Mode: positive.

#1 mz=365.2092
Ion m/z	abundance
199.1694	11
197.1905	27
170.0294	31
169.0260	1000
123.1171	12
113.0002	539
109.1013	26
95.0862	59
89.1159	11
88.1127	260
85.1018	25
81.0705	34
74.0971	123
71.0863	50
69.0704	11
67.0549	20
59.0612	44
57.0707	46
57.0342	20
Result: Low-mass fragments fit 95.0862 C7H11+, 88.1127 C5H14N+, 74.0971 C4H12N+. tR 1.0 min.

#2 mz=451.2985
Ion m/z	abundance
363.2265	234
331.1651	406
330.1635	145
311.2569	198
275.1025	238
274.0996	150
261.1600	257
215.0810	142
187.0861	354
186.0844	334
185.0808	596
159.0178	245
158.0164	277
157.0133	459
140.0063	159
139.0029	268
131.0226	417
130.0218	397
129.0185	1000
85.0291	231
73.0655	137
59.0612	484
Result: Low-mass fragments fit 85.0291 C4H5O2+, 59.0612 C2H7N2+. tR 1.3 min.

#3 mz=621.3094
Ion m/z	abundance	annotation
621.3101	1000	precursor
566.2523	19
565.2473	206	C29H43O7P2+ (C4H8 lost)
509.1868	14	C25H35O7P2+
434.1584	12
433.1543	200	C19H31O7P2+
382.1111	9
353.1876	15	C19H30O4P+
271.1439	17
253.1349	40
227.0477	53	C10H12O4P+
223.0520	16
151.0158	15	C4H8O4P+
147.1168	63	C11H15+
124.0153	8
91.9365	19
89.0601	12
88.1126	12
83.0499	180	C5H7O+
74.0967	9
59.0612	43
57.0708	62	C4H9+
Result: Best ion formula, uncertain: C33H51O7P2+. tR 1.9 min.
Possible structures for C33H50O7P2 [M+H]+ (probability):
CC(C)(C)c1ccc(OP2OCC3(CO2)COP(=O)(Oc2ccc(C(C)(C)C)cc2C(C)(C)C)OC3)c(C(C)(C)C)c1 (0.30)
none of these (0.70)

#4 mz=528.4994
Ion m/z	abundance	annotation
512.4745	35
511.4735	240	C32H63O4+ (NH3 lost)
329.2682	146	C19H37O4+
312.2624	89
311.2591	477
147.0654	313	C6H11O4+
130.0589	28
129.0548	513	C6H9O3+
127.1485	34
113.1328	47	C8H17+
111.1171	29
111.0444	388	C6H7O2+
101.0602	456	C5H9O2+
99.1174	105	C7H15+
88.1127	88
85.1018	715	C6H13+
83.0497	53	C5H7O+
74.0972	28
71.0863	1000	C5H11+
59.0612	546
57.0707	818	C4H9+
55.0550	37
Result: Likely formula C32H62O4 ([M+NH4]+, ion C32H66NO4+). Class: Fatty Acyls. tR 0.1 min.
Possible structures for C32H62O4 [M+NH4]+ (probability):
bis(11-methyldodecyl) hexanedioate, CC(C)CCCCCCCCCCOC(=O)CCCCC(=O)OCCCCCCCCCCC(C)C (0.16)
ditridecyl hexanedioate, CCCCCCCCCCCCCOC(=O)CCCCC(=O)OCCCCCCCCCCCCC (0.12)
none of these (0.72)

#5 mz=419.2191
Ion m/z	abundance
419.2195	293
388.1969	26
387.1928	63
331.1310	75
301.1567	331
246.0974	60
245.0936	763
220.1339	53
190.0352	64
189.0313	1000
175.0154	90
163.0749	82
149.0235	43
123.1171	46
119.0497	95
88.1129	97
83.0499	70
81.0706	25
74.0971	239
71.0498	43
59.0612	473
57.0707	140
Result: Ranked ion formulas (unconfirmed): C22H31N2O6+ 0.16. Low-mass fragments fit 88.1129 C5H14N+, 74.0971 C4H12N+, 59.0612 C2H7N2+, 57.0707 C4H9+. tR 1.0 min.

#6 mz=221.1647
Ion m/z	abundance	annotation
208.1054	10
207.1020	134
176.1156	72
175.1121	1000	C12H15O+ (CH6N2 lost)
174.1044	105	C12H14O+•
161.0923	11
160.0887	162	C11H12O+•
141.1467	13
140.1434	165	C9H18N+ (C4H3NO lost)
123.1170	15
98.9757	15
87.1003	13
86.0970	431	C5H12N+
59.0692	13
58.0659	490	C3H8N+
Result: [M+H]+ of C13H20N2O; best candidate, uncertain: prilocaine, CCCNC(C)C(=O)Nc1ccccc1C. Class: Carboxylic acids and derivatives. tR 0.8 min.
Possible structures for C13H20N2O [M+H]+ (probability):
prilocaine, CCCNC(C)C(=O)Nc1ccccc1C (0.64)
2-(diethylamino)-N-(2-methylphenyl)acetamide, CCN(CC)CC(=O)Nc1ccccc1C (0.06)
2-(ethylamino)-2-methyl-N-(2-methylphenyl)propanamide, CCNC(C)(C)C(=O)Nc1ccccc1C (0.04)
none of these (0.26)

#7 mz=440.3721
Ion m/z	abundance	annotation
440.3737	364	precursor
423.1889	35
422.3576	12
317.1246	58
241.1537	69
240.1521	175
239.1488	222
177.1123	15
134.0891	52
133.0861	183
129.0549	32
111.0445	15
100.0478	15
99.0446	1000	C5H7O2+
90.0634	68
89.0603	391
88.1127	70	C5H14N+
85.0291	12
71.0862	51	C5H11+
71.0498	32
59.0612	73
57.0706	40	C4H9+
Result: A weak lead: CAR 19:1, C26H50NO4, [M]+. tR 1.8 min.

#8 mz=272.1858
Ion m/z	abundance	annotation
272.1855	1000	precursor
226.0822	153
194.0563	62
150.0661	93
142.1592	66	C9H20N+
140.1435	83	C9H18N+
140.1071	247	C8H14NO+
130.0502	116	C5H8NO3+
123.1172	246	C9H15+
120.0809	80	C8H10N+
115.0390	69	C5H7O3+
107.0262	67
102.1284	75	C6H16N+
96.9224	155
88.1127	692	C5H14N+
85.0291	148	C4H5O2+
84.0816	85	C5H10N+
84.0450	59	C4H6NO+
81.0706	135	C6H9+
74.0971	63	C4H12N+
59.0612	854
58.0660	825	C3H8N+
Result: Likely formula C14H25NO4 ([M+H]+, ion C14H26NO4+). tR 0.7 min.
Possible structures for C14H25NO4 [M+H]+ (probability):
CC1(C)CC(OC(=O)CCCC(=O)O)CC(C)(C)N1 (0.28)
COC(=O)CCC(=O)OC1CC(C)(C)NC(C)(C)C1 (0.21)
none of these (0.51)

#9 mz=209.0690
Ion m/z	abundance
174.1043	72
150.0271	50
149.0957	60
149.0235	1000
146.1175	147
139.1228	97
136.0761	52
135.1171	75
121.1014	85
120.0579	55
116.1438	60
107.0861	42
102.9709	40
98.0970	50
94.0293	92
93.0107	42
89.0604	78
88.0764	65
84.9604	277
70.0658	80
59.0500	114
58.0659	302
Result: Low-mass fragments fit 98.0970 C6H12N+, 89.0604 C4H9O2+, 88.0764 C4H10NO+, 70.0658 C4H8N+, 59.0500 C3H7O+, 58.0659 C3H8N+. tR 0.8 min.

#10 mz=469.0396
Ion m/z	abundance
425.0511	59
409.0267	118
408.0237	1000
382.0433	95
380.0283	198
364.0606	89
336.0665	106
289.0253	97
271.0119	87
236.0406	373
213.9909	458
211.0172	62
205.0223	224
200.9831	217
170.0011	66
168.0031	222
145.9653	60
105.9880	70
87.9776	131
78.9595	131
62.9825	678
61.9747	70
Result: Unassigned. tR 0.7 min.

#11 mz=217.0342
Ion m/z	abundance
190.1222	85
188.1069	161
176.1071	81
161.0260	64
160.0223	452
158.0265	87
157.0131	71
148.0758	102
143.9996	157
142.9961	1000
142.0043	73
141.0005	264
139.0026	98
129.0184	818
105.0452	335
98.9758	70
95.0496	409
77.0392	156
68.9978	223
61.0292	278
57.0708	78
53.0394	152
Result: Best ion formula, uncertain: C8H9O7+. The call may need more than this one scan. tR 1.3 min.

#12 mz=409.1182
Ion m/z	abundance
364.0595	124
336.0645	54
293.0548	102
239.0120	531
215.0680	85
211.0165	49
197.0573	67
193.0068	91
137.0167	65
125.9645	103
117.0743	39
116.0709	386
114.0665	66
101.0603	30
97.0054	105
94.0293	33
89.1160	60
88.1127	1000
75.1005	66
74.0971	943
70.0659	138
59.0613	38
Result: Ranked ion formulas (unconfirmed): C17H21N4O6S+ 0.19. Low-mass fragments fit 116.0709 C5H10NO2+, 88.1127 C5H14N+, 74.0971 C4H12N+, 70.0659 C4H8N+. tR 0.6 min.

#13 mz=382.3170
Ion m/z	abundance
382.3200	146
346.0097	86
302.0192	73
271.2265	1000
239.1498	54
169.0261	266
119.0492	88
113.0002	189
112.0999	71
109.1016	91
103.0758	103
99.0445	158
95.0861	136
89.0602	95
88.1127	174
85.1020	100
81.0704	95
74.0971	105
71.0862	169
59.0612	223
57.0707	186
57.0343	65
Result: Low-mass fragments fit 109.1016 C8H13+, 95.0861 C7H11+, 89.0602 C4H9O2+, 88.1127 C5H14N+, 85.1020 C6H13+, 81.0704 C6H9+, 74.0971 C4H12N+, 71.0862 C5H11+, 59.0612 C2H7N2+, 57.0707 C4H9+, 57.0343 C3H5O+. tR 1.0 min.

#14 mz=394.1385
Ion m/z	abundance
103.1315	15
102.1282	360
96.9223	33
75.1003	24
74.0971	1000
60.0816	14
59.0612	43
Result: Ranked ion formulas (unconfirmed): C19H19F3N3O3+ 0.19; C21H20N3O5+ 0.08. Low-mass fragments fit 102.1282 C6H16N+, 74.0971 C4H12N+. tR 0.7 min.

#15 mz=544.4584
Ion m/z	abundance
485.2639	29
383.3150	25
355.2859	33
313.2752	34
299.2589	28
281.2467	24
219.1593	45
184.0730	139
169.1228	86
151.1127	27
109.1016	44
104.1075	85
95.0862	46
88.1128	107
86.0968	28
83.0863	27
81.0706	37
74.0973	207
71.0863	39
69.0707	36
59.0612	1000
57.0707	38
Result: Low-mass fragments fit 104.1075 C5H14NO+, 88.1128 C5H14N+, 74.0973 C4H12N+, 59.0612 C2H7N2+. tR 2.7 min.

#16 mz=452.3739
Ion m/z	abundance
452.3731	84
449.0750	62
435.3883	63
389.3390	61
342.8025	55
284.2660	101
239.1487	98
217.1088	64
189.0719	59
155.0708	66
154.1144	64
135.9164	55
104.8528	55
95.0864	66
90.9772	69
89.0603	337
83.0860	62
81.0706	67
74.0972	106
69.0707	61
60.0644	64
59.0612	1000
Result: Low-mass fragments fit 95.0864 C7H11+, 89.0603 C4H9O2+, 83.0860 C6H11+, 81.0706 C6H9+, 74.0972 C4H12N+, 69.0707 C5H9+, 59.0612 C2H7N2+. Commonly read as 89.0603 (polyethylene glycol unit), though other structures fit. tR 2.7 min.

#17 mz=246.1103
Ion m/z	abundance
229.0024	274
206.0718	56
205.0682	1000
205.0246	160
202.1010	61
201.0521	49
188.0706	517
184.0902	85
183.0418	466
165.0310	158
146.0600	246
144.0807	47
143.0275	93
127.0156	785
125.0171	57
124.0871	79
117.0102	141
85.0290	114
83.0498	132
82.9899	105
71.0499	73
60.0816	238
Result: Best ion formula, uncertain: C9H16N3O5+. Another ion of the same compound would help confirm this. Some main peaks are unassigned, so the spectrum may be mixed. tR 0.6 min.

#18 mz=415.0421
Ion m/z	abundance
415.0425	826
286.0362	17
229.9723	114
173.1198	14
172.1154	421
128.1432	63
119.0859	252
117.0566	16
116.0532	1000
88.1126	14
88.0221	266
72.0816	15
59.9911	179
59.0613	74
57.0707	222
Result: Low-mass fragments fit 128.1432 C8H18N+, 119.0859 C9H11+, 59.0613 C2H7N2+, 57.0707 C4H9+. tR 2.2 min.

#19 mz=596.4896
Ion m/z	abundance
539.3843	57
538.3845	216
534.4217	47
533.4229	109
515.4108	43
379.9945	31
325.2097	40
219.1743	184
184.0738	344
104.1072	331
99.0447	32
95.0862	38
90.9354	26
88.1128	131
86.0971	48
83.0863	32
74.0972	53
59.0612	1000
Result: Low-mass fragments fit 104.1072 C5H14NO+, 88.1128 C5H14N+, 74.0972 C4H12N+, 59.0612 C2H7N2+. Commonly read as 104.1072 (choline), though other structures fit. tR 2.6 min.

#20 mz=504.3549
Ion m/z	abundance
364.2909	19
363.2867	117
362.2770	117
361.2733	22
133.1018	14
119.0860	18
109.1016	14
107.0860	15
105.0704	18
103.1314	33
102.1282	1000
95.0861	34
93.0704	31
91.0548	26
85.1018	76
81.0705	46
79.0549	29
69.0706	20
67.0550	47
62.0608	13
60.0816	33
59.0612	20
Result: Low-mass fragments fit 102.1282 C6H16N+, 85.1018 C6H13+. tR 1.3 min.

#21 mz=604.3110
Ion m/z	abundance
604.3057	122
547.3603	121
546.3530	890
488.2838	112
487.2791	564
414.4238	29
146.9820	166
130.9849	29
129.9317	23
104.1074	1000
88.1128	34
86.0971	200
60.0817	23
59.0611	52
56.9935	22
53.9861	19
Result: Low-mass fragments fit 104.1074 C5H14NO+, 86.0971 C5H12N+, 59.0611 C2H7N2+. Commonly read as 104.1074 (choline), 86.0971 (leucine or isoleucine immonium), though other structures fit. tR 2.2 min.

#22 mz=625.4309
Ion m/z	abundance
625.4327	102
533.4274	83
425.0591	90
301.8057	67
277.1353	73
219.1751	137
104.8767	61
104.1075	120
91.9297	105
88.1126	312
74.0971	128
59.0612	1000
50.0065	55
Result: Low-mass fragments fit 104.1075 C5H14NO+, 88.1126 C5H14N+, 74.0971 C4H12N+, 59.0612 C2H7N2+. tR 2.3 min.

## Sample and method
Organism: Homo sapiens
Preparation in this study: Plasma lipids extracted with chloroform/methanol (2:1); Ultimate 3000 LC with X-select CSH C18 column, Q-Exactive in data-dependent mode, ESI+ and ESI-; pooled plasma QC.
Study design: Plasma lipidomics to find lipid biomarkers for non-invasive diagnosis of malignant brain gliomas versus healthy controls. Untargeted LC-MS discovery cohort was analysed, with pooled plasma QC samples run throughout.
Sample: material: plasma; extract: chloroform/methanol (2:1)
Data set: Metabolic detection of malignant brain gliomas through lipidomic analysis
